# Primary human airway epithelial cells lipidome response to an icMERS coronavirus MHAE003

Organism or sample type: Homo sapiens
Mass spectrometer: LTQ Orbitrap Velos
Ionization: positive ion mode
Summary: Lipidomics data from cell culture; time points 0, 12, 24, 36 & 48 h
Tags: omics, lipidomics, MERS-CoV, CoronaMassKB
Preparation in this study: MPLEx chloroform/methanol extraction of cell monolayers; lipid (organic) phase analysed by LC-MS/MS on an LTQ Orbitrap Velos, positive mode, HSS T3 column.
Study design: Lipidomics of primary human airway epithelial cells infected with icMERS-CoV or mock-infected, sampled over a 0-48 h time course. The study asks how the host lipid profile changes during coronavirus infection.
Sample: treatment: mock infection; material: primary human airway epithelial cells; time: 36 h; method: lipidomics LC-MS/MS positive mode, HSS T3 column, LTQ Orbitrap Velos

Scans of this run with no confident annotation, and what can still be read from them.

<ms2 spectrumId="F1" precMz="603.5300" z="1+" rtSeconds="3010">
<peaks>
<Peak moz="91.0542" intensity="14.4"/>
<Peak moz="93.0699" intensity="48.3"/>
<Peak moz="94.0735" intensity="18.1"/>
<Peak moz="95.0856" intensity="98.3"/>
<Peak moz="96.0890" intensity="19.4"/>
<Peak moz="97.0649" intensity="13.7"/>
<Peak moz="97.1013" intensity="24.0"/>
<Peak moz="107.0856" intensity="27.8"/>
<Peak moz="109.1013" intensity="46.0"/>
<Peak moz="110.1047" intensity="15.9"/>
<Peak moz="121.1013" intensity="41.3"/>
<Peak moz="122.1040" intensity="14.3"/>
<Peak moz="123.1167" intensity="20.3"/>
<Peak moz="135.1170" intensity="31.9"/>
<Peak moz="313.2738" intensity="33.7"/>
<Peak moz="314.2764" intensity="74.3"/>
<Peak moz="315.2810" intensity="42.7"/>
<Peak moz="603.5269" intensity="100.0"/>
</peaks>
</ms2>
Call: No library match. Formula: undetermined. Fragments with one fitting formula: 135.1170 C10H15+, 123.1167 C9H15+, 121.1013 C9H13+, 109.1013 C8H13+, 107.0856 C8H11+, 97.1013 C7H13+, 95.0856 C7H11+, 93.0699 C7H9+, 91.0542 C7H7+.

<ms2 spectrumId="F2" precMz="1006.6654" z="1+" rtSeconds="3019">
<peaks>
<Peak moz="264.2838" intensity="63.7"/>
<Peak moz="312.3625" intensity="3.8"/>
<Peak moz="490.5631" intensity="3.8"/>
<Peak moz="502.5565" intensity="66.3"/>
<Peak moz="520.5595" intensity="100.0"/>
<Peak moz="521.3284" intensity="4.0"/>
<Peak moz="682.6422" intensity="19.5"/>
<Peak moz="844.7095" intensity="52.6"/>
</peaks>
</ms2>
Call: Composition C52H96NO17+; not identified further. A better scan would help confirm this. Much of the strong signal is not assigned to this ion.

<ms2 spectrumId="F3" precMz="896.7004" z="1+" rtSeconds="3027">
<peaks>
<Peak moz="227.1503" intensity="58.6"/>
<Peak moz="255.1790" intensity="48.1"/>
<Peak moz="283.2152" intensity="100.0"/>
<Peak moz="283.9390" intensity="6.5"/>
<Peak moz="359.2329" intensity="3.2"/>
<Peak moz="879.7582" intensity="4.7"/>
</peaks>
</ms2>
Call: Best ion formula, uncertain: C48H98NO13+. A better scan would help confirm this.

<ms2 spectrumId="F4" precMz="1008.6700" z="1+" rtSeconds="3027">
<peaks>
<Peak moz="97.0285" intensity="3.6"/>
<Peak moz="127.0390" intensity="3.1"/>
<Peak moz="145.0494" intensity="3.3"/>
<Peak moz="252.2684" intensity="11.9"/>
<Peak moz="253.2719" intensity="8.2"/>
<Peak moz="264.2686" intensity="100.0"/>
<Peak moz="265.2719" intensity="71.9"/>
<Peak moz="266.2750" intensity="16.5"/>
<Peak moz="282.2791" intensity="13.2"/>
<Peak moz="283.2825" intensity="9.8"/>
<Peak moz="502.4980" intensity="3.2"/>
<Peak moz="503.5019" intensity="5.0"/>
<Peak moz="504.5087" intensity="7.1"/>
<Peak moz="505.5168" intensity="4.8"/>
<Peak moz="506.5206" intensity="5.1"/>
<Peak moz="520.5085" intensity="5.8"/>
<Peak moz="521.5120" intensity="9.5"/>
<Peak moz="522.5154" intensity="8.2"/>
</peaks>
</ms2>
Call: Best ion formula, uncertain: C52H96NO17+. What was isolated is the M+2 isotope of that ion.

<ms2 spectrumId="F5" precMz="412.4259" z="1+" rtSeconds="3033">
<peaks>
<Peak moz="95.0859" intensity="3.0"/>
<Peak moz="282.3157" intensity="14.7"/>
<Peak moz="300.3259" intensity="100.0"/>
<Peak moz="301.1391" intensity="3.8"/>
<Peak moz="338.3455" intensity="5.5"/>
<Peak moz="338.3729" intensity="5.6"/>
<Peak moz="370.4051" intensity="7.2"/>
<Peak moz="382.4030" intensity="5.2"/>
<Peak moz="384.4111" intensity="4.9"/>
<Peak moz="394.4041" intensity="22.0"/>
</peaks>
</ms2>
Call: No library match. Ranked ion formulas (unconfirmed): C25H54N3O+ (46% of fragment height).

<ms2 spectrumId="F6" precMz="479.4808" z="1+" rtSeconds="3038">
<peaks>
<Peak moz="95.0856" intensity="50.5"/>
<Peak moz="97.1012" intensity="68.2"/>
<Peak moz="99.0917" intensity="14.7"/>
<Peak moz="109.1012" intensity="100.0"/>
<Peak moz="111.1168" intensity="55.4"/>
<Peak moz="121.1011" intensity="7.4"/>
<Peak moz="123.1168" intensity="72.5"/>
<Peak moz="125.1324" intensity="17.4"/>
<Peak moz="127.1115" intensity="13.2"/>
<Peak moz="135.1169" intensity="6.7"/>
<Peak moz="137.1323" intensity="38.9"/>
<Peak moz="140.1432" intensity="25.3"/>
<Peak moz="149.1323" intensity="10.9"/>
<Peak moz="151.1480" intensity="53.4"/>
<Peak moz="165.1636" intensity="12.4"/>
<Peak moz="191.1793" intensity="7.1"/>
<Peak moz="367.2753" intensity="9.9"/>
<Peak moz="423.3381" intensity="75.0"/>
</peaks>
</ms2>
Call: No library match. Formula: undetermined. Fragments with one fitting formula: 165.1636 C12H21+, 151.1480 C11H19+, 149.1323 C11H17+, 140.1432 C9H18N+, 137.1323 C10H17+, 135.1169 C10H15+, 125.1324 C9H17+, 123.1168 C9H15+, 121.1011 C9H13+, 111.1168 C8H15+, 109.1012 C8H13+, 99.0917 C5H11N2+, 97.1012 C7H13+, 95.0856 C7H11+.

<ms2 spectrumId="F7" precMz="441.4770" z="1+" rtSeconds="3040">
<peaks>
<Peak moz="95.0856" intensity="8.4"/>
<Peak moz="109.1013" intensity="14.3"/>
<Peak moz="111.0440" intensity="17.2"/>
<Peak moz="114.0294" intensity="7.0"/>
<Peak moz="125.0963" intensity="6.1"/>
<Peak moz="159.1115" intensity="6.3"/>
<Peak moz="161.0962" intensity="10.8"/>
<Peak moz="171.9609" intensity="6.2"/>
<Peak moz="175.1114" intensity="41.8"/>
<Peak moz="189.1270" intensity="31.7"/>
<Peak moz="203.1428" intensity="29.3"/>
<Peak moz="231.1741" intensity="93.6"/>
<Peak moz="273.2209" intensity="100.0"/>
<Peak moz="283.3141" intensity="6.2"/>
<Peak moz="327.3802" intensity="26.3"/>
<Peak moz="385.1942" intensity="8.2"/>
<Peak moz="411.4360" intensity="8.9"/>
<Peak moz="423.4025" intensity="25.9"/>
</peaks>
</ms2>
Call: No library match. Formula: undetermined. Fragments with one fitting formula: 109.1013 C8H13+, 95.0856 C7H11+.

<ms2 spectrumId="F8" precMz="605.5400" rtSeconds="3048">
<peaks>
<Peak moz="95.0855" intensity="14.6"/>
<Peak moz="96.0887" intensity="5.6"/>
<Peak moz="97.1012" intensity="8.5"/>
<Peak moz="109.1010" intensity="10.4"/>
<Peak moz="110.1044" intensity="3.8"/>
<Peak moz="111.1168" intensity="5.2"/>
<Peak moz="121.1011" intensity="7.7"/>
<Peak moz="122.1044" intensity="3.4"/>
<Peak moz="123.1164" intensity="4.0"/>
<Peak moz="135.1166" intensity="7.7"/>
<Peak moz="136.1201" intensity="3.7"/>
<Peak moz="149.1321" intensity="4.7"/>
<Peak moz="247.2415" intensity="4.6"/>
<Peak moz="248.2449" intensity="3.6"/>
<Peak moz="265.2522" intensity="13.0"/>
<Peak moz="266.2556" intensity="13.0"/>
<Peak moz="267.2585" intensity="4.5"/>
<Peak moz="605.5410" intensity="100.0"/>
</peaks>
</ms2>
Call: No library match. Formula: undetermined. Fragments with one fitting formula: 149.1321 C11H17+, 135.1166 C10H15+, 123.1164 C9H15+, 121.1011 C9H13+, 111.1168 C8H15+, 109.1010 C8H13+, 97.1012 C7H13+, 95.0855 C7H11+.

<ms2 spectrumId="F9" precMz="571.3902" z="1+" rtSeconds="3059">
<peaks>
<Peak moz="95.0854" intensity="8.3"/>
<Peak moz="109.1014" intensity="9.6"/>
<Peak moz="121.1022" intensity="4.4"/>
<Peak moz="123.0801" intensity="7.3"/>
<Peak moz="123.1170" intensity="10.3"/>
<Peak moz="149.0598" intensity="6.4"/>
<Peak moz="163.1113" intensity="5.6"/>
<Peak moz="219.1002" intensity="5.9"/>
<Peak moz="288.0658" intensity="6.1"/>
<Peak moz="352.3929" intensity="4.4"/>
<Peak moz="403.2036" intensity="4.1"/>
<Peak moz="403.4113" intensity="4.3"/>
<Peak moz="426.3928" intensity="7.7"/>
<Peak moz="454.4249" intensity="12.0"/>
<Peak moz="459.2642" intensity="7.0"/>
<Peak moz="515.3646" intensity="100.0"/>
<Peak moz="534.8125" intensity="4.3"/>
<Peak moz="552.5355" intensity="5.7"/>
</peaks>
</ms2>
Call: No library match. Ranked ion formulas (unconfirmed): C34H55N2O3S+ (89% of fragment height). Fragments with one fitting formula: 123.1170 C9H15+, 109.1014 C8H13+, 95.0854 C7H11+.

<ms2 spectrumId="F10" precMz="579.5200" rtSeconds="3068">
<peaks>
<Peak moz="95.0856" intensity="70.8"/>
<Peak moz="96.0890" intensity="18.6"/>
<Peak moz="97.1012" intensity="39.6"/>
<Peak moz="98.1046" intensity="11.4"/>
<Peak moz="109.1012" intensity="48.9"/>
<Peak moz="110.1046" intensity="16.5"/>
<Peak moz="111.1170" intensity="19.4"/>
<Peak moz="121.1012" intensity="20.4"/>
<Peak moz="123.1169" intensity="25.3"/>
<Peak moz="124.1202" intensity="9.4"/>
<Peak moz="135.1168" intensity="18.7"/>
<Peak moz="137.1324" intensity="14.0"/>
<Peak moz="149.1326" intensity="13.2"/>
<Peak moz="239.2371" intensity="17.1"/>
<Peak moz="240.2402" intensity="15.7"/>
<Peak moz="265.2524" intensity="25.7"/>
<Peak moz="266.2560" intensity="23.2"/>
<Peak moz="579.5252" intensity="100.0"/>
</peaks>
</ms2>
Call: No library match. Formula: undetermined. Fragments with one fitting formula: 149.1326 C11H17+, 137.1324 C10H17+, 135.1168 C10H15+, 123.1169 C9H15+, 121.1012 C9H13+, 111.1170 C8H15+, 109.1012 C8H13+, 97.1012 C7H13+, 95.0856 C7H11+.

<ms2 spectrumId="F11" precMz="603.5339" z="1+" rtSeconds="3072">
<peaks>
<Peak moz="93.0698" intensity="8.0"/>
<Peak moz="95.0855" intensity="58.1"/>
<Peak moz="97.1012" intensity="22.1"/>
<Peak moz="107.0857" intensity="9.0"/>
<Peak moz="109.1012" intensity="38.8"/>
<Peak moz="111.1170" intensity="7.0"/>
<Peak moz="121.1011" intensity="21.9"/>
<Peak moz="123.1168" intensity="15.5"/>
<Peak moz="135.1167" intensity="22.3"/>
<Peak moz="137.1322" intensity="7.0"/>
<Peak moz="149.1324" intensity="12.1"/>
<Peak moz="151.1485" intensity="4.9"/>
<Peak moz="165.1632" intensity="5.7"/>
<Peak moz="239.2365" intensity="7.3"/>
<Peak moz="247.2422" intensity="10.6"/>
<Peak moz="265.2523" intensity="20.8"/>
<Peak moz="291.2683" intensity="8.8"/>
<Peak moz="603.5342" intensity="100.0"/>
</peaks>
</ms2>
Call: Likely formula C39H72O5 ([M+H-H2O]+, ion C39H71O4+). Likely class: Glycerolipids.
Peaks:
- 93.0698 = C7H9+
- 95.0855 = C7H11+
- 97.1012 = C7H13+
- 107.0857 = C8H11+
- 109.1012 = C8H13+
- 111.1170 = C8H15+
- 121.1011 = C9H13+
- 123.1168 = C9H15+
- 135.1167 = C10H15+
- 137.1322 = C10H17+
- 149.1324 = C11H17+
- 151.1485 = C11H19+
- 165.1632 = C12H21+
- 239.2365 = C16H31O+
- 247.2422 = C18H31+
- 265.2523 = C18H33O+
- 291.2683 = C20H35O+
- 603.5342 = C39H71O4+ (precursor)

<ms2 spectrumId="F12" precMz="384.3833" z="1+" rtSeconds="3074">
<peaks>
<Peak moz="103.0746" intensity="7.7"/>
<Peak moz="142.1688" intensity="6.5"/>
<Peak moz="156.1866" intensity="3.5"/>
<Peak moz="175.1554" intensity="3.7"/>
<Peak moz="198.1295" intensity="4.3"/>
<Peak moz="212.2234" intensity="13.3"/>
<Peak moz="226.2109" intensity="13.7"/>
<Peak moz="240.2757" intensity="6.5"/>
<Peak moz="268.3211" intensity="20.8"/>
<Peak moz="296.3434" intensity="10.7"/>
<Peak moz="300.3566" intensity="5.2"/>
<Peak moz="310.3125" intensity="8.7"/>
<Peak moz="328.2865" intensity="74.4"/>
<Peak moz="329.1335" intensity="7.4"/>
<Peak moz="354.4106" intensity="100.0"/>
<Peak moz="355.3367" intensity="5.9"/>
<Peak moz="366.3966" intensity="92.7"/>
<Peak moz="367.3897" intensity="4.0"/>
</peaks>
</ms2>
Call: Best ion formula, uncertain: C24H50NO2+.

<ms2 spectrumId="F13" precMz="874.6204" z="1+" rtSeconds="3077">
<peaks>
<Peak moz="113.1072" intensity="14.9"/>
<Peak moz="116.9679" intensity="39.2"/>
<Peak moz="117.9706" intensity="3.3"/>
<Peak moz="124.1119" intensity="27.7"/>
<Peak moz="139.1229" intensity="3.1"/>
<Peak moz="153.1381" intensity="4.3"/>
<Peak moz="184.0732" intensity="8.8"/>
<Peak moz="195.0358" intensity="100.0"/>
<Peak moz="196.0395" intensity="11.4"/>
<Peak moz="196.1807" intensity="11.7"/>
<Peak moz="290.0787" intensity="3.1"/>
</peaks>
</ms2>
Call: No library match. Formula: undetermined. Fragments with one fitting formula: 124.1119 C8H14N+, 113.1072 C6H13N2+.

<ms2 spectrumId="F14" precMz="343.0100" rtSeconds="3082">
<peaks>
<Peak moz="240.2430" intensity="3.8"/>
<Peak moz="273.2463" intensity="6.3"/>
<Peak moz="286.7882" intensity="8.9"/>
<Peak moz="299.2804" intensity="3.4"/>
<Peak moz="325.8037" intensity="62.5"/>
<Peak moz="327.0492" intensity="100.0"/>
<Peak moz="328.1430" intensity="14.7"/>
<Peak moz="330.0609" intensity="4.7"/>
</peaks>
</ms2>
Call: Likely inorganic or metal-containing ion. A better scan would help confirm this.

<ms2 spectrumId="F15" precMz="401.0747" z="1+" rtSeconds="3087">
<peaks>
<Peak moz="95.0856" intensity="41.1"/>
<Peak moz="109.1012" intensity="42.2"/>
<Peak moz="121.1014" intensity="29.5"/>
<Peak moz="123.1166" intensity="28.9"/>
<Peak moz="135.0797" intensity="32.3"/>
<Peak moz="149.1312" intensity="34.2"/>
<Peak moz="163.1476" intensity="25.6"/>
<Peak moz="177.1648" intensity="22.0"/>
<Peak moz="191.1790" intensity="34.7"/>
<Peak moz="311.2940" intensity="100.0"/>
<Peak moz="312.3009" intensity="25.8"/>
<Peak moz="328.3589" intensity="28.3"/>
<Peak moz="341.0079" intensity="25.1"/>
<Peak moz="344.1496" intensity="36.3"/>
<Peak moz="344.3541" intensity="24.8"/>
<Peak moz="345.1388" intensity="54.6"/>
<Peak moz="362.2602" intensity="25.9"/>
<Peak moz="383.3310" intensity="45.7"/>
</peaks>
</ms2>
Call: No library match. Formula: undetermined. Fragments with one fitting formula: 163.1476 C12H19+, 123.1166 C9H15+, 121.1014 C9H13+, 109.1012 C8H13+, 95.0856 C7H11+.

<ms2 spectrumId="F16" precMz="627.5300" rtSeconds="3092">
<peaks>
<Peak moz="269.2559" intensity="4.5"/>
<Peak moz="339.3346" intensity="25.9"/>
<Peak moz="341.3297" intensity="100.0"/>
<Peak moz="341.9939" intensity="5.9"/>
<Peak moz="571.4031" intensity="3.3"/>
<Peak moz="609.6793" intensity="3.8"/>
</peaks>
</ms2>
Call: Best ion formula, uncertain: C41H71O4+. A better scan would help confirm this. Much of the strong signal is not assigned to this ion.

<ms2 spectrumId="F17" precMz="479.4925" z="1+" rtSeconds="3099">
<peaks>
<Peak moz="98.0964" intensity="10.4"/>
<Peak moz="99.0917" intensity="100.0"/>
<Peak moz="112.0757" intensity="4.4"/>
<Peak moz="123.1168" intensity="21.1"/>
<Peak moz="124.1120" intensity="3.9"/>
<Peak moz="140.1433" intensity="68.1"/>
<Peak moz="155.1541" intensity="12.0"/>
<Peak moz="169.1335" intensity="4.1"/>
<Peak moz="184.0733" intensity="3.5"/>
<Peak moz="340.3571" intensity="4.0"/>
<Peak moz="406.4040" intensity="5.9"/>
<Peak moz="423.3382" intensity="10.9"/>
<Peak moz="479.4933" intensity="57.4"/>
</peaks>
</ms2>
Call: Likely formula C31H62N2O ([M+H]+, ion C31H63N2O+).
Chance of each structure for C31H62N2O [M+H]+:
- CCCCCCCCCCCCCCCCCCCCCC(=O)NC1CC(C)(C)NC(C)(C)C1 (in silico) (0.18)
- something else (0.82)
Peaks:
- 98.0964 = C6H12N+
- 99.0917 = C5H11N2+
- 112.0757 = C6H10NO+
- 123.1168 = C9H15+
- 140.1433 = C9H18N+
- 155.1541 = C9H19N2+
- 169.1335 = C9H17N2O+
- 406.4040 = C27H52NO+ (loss of C4H11N)
- 479.4933 = C31H63N2O+ (precursor)

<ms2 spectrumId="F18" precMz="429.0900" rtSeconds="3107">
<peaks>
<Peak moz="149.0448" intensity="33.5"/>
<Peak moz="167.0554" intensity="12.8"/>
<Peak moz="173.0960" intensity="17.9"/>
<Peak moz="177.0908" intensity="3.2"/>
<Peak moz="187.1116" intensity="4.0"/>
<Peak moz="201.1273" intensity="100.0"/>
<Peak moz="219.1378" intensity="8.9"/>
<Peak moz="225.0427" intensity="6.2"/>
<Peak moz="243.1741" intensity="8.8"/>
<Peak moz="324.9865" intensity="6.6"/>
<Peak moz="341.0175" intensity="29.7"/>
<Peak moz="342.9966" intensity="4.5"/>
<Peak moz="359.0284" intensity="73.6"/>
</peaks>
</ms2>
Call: Likely siloxane background ion.

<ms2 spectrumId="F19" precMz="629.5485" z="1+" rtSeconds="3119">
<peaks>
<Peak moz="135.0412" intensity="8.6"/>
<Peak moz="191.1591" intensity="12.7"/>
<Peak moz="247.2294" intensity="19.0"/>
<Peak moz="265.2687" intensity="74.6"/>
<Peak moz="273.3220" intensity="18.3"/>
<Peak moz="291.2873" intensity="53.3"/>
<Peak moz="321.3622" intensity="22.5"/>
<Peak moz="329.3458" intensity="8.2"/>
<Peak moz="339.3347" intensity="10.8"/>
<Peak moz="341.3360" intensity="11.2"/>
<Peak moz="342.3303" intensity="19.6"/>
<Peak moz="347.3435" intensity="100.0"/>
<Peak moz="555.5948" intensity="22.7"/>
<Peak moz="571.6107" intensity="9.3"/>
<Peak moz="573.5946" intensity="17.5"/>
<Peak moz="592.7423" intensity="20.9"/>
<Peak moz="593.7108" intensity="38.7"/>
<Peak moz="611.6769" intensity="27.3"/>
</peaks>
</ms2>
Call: Composition C41H73O4+; not identified further. A better scan would help confirm this. Much of the strong signal is not assigned to this ion.

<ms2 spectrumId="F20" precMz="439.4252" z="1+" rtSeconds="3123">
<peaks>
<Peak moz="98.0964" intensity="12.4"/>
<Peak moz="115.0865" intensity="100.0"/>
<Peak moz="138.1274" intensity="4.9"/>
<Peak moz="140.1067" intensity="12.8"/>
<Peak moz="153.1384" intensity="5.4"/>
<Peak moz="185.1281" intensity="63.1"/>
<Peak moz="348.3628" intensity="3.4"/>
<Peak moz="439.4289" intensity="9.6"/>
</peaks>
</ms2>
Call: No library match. Ranked ion formulas (unconfirmed): C27H55N2O2+ (100% of fragment height). The first would be C27H54N2O2 as [M+H]+. Under C27H55N2O2+: fragments: 185.1281 C9H17N2O2+, 153.1384 C9H17N2+, 140.1067 C8H14NO+, 138.1274 C9H16N+, 115.0865 C5H11N2O+, 98.0964 C6H12N+.

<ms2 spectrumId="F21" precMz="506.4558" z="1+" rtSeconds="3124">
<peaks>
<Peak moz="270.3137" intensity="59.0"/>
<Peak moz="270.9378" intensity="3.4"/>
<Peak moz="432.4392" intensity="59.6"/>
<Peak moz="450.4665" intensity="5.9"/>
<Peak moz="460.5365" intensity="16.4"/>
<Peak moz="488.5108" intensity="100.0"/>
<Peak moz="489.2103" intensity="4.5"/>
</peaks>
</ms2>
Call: Composition C32H60NO3+; not identified further. A better scan would help confirm this.

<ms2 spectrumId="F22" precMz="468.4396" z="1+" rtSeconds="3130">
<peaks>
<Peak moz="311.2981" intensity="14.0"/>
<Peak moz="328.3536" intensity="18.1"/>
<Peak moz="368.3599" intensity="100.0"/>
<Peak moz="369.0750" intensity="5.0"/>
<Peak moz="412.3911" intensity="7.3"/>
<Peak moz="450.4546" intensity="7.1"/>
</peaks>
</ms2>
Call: Composition C29H58NO3+; not identified further. A better scan would help confirm this. Much of the strong signal is not assigned to this ion.

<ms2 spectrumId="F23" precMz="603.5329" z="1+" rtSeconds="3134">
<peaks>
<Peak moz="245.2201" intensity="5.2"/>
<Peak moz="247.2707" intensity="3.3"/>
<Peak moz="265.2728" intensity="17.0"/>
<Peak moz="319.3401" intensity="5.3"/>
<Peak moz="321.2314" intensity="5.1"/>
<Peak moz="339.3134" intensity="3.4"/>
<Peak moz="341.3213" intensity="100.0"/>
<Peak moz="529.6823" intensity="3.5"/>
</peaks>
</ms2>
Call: Best ion formula, uncertain: C39H71O4+.
Peaks:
- 341.3213 = C25H41+

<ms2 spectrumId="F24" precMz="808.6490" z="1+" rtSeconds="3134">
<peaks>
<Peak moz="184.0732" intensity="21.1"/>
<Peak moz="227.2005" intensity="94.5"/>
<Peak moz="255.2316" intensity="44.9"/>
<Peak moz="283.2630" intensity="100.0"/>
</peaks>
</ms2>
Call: Likely CCCCCCCCCCCCCCCC(=O)OCCOCCOCCOCCOCCOCCOCCOCCOC(=O)CCCCCCCCCCC or a close isomer (C44H86O11, [M+NH4]+). Likely class: Glycerolipids.
Chance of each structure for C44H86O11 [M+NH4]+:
- CCCCCCCCCCCCCCCC(=O)OCCOCCOCCOCCOCCOCCOCCOCCOC(=O)CCCCCCCCCCC (0.79)
- something else (0.21)
Peaks:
- 184.0732 = C9H12O4+•
- 227.2005 = C14H27O2+
- 255.2316 = C16H31O2+
- 283.2630 = C18H35O2+

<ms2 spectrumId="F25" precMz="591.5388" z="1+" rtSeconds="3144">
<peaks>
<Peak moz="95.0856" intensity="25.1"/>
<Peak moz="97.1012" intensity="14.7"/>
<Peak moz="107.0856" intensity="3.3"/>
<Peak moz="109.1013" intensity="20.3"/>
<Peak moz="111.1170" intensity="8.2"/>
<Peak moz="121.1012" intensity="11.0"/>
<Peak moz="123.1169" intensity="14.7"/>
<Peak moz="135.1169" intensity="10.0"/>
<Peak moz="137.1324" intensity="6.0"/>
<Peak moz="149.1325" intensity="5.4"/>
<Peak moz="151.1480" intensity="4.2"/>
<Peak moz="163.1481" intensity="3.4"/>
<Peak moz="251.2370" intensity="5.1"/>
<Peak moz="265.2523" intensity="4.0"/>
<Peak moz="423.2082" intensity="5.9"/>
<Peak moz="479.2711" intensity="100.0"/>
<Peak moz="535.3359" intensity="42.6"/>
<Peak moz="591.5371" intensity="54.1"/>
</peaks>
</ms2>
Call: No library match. Formula: undetermined. Fragments with one fitting formula: 149.1325 C11H17+, 137.1324 C10H17+, 135.1169 C10H15+, 123.1169 C9H15+, 121.1012 C9H13+, 111.1170 C8H15+, 109.1013 C8H13+, 97.1012 C7H13+, 95.0856 C7H11+.
